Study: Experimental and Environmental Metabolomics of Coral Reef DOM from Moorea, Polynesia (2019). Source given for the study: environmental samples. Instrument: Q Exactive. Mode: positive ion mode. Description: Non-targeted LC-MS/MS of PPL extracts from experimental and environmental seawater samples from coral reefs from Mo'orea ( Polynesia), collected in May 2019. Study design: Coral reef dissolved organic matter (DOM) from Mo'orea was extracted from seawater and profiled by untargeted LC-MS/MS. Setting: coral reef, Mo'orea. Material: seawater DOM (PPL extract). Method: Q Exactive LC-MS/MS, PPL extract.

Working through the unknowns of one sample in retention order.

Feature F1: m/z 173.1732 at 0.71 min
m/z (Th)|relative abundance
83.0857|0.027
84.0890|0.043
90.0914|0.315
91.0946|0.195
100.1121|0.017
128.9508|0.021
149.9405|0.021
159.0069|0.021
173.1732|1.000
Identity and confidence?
C10H22NO+; most likely C10H21NO as [M+H]+. No structure assigned. The selected precursor is its M+1 isotope peak. Confidence 0.87.

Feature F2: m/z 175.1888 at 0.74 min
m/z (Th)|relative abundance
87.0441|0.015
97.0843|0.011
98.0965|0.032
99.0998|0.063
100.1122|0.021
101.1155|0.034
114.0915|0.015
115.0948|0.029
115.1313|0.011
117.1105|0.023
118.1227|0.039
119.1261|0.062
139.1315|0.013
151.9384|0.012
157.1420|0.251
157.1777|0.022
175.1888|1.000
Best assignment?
Ion formula C10H24NO+; adduct and structure open. The selected precursor is its M+1 isotope peak.

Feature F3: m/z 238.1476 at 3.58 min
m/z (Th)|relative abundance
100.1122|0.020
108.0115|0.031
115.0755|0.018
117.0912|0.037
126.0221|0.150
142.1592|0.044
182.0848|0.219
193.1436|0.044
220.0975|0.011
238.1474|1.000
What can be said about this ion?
Likely 2-(dibutylamino)ethanesulfonic acid, CCCCN(CCCC)CCS(=O)(=O)O (C10H23NO3S, [M+H]+). Confidence 0.72.
Possible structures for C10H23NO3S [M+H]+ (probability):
- 2-(dibutylamino)ethanesulfonic acid, CCCCN(CCCC)CCS(=O)(=O)O, p=0.72
- something else, p=0.28
Annotated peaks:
- 100.1122 C6H14N+
- 108.0115 C2H6NO2S+
- 115.0755 C6H11O2+
- 117.0912 C6H13O2+
- 126.0221 C2H8NO3S+
- 142.1592 C9H20N+ loss of CH4O3S
- 182.0848 C6H16NO3S+ loss of C4H8
- 238.1474 C10H24NO3S+ (precursor)

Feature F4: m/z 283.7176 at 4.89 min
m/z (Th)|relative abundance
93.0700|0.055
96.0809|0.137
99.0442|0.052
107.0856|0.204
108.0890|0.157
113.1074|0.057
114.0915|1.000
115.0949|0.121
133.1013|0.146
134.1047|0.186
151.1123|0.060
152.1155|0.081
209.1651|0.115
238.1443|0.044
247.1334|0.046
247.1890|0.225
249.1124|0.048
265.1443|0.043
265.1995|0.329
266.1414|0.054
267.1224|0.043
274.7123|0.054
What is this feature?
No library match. Formula: undetermined.
